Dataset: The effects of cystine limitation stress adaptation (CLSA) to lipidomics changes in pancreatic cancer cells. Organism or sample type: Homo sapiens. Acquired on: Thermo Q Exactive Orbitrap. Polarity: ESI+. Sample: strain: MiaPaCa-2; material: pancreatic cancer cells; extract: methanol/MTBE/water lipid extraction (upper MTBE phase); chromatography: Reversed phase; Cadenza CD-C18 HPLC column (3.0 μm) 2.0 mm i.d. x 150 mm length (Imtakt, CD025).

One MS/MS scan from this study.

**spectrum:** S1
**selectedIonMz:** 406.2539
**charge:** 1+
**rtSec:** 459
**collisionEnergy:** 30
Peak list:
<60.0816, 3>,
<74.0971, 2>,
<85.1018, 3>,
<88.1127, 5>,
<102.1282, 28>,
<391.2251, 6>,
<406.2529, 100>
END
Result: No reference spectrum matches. Ranked ion formulas (unconfirmed): C30H32N+ 0.61; C18H36N3O7+ 0.09. By mass alone: 102.1282 C6H16N+, 88.1127 C5H14N+, 85.1018 C6H13+.
